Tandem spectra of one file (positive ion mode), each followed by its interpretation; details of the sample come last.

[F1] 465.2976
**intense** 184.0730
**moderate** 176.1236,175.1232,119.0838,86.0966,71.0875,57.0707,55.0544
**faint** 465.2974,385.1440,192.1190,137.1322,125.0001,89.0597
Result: Small ions: 89.0597 C4H9O2+, 86.0966 C5H12N+, 55.0544 C4H7+. Formula: undetermined. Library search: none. Eluted at 12.6 min.

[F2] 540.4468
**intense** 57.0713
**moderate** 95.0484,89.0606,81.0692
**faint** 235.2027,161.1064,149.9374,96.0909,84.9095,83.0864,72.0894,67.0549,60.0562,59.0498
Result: Best ion formula, uncertain: C28H62NO8+. A better scan would help confirm this. Eluted at 12.7 min.

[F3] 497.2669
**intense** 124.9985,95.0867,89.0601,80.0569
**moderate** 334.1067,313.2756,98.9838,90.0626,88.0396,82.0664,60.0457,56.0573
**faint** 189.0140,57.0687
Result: Small ions: 89.0601 C4H9O2+, 88.0396 C3H6NO2+. Often a marker: 89.0601 (polyethylene glycol unit); isomers are possible. Formula: undetermined. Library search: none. Eluted at 12.7 min.

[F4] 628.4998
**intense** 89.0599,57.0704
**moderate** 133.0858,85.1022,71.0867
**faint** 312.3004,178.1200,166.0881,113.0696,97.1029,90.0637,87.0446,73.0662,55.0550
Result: Tentatively CCCCCCCCCCCCCCOCCOCCOCCOCCOCCOCCOCCOCCOCCO or a related isomer (C32H66O10, [M+NH4]+). Likely class: Organooxygen compounds. Eluted at 12.8 min.
Structure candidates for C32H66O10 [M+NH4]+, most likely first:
  CCCCCCCCCCCCCCOCCOCCOCCOCCOCCOCCOCCOCCOCCO 0.53
  CCCCCCCCCCCCOCCCCOCCOCCOCCOCCOCCOCCOCCOCCO 0.03
  something else 0.44

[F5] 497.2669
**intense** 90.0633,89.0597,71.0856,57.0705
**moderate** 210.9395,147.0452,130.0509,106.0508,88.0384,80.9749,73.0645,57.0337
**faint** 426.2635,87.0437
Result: Small ions: 89.0597 C4H9O2+, 73.0645 C4H9O+, 71.0856 C5H11+. Often a marker: 89.0597 (polyethylene glycol unit); isomers are possible. Formula: undetermined. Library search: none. Eluted at 12.6 min.

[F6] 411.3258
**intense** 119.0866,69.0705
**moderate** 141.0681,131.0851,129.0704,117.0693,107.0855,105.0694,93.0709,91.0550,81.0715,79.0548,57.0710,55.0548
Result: Likely formula C28H42O2 ([M+H]+, ion C28H43O2+). Eluted at 12.4 min.

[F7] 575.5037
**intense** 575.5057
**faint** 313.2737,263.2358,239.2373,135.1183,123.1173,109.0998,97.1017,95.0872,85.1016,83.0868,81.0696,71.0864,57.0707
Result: The ion is C37H67O4+. Eluted at 12.3 min.

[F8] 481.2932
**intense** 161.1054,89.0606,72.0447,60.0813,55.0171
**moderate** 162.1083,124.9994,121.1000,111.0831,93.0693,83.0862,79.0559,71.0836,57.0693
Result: Best ion formula, uncertain: C28H42NaO5+. A better scan would help confirm this. Much of the strong signal is not assigned to this ion. Eluted at 12.8 min.

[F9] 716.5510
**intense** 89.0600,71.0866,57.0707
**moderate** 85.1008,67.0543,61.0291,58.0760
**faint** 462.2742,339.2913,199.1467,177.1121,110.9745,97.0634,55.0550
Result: Likely formula C36H74O12 ([M+NH4]+, ion C36H78NO12+). Eluted at 12.8 min.
Structure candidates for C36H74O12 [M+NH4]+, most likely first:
  CCCCCCCCCCCCCCOCCOCCOCCOCCOCCOCCOCCOCCOCCOCCOCCO 0.46
  CCCCCCCCCCCCOCCOCCOCCOCCOCCOCCOCCOCCOCCOCCOCCOCC 0.05
  something else 0.49

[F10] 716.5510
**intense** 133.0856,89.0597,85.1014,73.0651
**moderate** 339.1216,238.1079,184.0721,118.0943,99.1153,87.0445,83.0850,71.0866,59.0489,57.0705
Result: Best ion formula, uncertain: C36H78NO12+. Eluted at 12.8 min.

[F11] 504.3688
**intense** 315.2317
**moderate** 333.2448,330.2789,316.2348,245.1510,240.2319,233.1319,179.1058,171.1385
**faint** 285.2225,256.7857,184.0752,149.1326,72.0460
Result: Best ion formula, uncertain: C30H50NO5+. Eluted at 12.7 min.

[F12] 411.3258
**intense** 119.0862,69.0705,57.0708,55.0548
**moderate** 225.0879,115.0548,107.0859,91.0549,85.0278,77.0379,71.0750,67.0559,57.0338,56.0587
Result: Fragments: 119.0862 C9H11+, 107.0859 C8H11+, 91.0549 C7H7+, 69.0705 C5H9+, 57.0708 C4H9+, 55.0548 C4H7+. Best ion formula, uncertain: C28H43O2+. Eluted at 12.5 min.

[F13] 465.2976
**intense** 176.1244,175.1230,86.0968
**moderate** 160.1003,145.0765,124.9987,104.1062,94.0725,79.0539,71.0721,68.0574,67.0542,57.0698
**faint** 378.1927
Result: Small ions: 145.0765 C9H9N2+, 86.0968 C5H12N+, 67.0542 C5H7+. Often a marker: 86.0968 (leucine or isoleucine immonium); isomers are possible. Formula: undetermined. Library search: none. Eluted at 12.6 min.

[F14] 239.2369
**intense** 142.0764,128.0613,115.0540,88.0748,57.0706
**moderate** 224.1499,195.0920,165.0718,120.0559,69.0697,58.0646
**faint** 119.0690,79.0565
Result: The ion is C16H31O+. A better scan would help confirm this. Eluted at 12.6 min.

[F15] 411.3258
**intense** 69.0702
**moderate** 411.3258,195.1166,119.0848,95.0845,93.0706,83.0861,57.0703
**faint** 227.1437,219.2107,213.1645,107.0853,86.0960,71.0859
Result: Small ions: 107.0853 C8H11+, 69.0702 C5H9+, 57.0703 C4H9+. Formula: undetermined. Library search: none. Eluted at 12.5 min.

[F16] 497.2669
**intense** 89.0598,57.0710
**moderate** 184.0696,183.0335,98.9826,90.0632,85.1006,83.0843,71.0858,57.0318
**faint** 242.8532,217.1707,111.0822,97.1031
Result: Small ions: 89.0598 C4H9O2+, 71.0858 C5H11+. Often a marker: 89.0598 (polyethylene glycol unit); isomers are possible. Formula: undetermined. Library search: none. Eluted at 12.8 min.

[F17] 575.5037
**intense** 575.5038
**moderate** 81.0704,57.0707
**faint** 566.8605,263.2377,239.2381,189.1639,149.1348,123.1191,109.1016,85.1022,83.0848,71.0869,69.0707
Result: Small ions: 109.1016 C8H13+, 81.0704 C6H9+. Formula: undetermined. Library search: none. Eluted at 12.3 min.

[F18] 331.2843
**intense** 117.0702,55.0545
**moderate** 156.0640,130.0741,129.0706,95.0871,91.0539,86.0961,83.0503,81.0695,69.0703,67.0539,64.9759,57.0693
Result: Small ions: 117.0702 C9H9+, 86.0961 C5H12N+, 55.0545 C4H7+. Often a marker: 86.0961 (leucine or isoleucine immonium); isomers are possible. Formula: undetermined. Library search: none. Eluted at 12.6 min.

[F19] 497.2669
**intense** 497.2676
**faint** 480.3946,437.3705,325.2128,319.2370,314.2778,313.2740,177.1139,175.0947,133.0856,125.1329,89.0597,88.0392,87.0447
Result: Small ions: 133.0856 C6H13O3+, 125.1329 C9H17+, 89.0597 C4H9O2+. Often a marker: 133.0856 (polyethylene glycol unit), 89.0597 (polyethylene glycol unit); isomers are possible. Formula: undetermined. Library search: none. Eluted at 12.7 min.

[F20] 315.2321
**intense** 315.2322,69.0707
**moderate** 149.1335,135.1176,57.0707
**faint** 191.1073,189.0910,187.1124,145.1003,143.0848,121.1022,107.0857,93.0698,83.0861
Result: Likely formula C21H30O2 ([M+H]+, ion C21H31O2+). A better scan would help confirm this. Eluted at 12.7 min.

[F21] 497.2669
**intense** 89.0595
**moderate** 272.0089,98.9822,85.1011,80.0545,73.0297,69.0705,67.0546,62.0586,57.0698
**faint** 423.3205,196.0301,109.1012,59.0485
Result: Small ions: 89.0595 C4H9O2+, 85.1011 C6H13+, 57.0698 C4H9+. Often a marker: 89.0595 (polyethylene glycol unit); isomers are possible. Formula: undetermined. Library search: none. Eluted at 12.7 min.

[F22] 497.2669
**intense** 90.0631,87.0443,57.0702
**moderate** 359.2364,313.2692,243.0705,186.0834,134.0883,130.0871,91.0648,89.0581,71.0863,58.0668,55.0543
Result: Small ions: 87.0443 C4H7O2+, 57.0702 C4H9+, 55.0543 C4H7+. Formula: undetermined. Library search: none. Eluted at 12.7 min.

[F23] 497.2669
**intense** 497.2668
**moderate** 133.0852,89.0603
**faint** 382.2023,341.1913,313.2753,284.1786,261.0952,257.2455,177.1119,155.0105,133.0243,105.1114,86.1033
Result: Formula: undetermined. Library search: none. Eluted at 12.7 min.

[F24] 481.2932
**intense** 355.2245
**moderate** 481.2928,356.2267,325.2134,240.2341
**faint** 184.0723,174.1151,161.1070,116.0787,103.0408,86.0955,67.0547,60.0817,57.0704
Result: Likely formula C28H42O5 ([M+Na]+, ion C28H42NaO5+). Likely class: Prenol lipids. A better scan would help confirm this. Eluted at 12.7 min.
Structure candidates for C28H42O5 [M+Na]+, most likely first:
  Chaxine B, CC(C)C(C)C=CC(C)C1CCC2C(=CC(=O)OC3(C)CCC(O)CC3=O)C(=O)CCC21C 0.29
  CC(C)C(C)C=CC(C)C1CCC2C(=CC(=O)OC3CCC(C)(O)C(=O)C3)C(=O)CCC21C 0.04
  something else 0.67

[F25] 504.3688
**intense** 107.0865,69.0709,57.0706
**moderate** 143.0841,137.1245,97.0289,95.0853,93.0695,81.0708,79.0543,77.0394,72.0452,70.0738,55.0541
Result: Best ion formula, uncertain: C30H50NO5+. Eluted at 12.7 min.

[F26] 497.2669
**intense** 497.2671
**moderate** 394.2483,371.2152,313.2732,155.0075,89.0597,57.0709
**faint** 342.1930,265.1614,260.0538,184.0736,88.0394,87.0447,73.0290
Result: Small ions: 89.0597 C4H9O2+, 88.0394 C3H6NO2+. Often a marker: 89.0597 (polyethylene glycol unit); isomers are possible. Formula: undetermined. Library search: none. Eluted at 12.8 min.

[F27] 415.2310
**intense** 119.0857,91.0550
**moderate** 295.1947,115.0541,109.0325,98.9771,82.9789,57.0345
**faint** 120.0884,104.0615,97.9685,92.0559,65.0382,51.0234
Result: Small ions: 119.0857 C9H11+, 115.0541 C9H7+, 65.0382 C5H5+. Formula: undetermined. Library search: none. Eluted at 12.6 min.

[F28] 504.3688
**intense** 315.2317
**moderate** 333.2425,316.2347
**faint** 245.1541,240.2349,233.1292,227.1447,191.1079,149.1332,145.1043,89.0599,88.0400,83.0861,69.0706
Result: Main product ions: 333.2425 C21H33O3+, 315.2317 C21H31O2+, 149.1332 C11H17+, 83.0861 C6H11+. Likely formula C30H46O5 ([M+NH4]+, ion C30H50NO5+). Eluted at 12.7 min.

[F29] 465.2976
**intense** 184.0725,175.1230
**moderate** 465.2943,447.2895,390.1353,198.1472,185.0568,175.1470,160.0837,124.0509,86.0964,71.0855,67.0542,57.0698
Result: Small ions: 86.0964 C5H12N+, 71.0855 C5H11+, 67.0542 C5H7+. Formula: undetermined. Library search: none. Eluted at 12.6 min.

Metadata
Species: Tolypocladium inflatum
Acquired on: 6545 Q-TOF LC/MS
Preparation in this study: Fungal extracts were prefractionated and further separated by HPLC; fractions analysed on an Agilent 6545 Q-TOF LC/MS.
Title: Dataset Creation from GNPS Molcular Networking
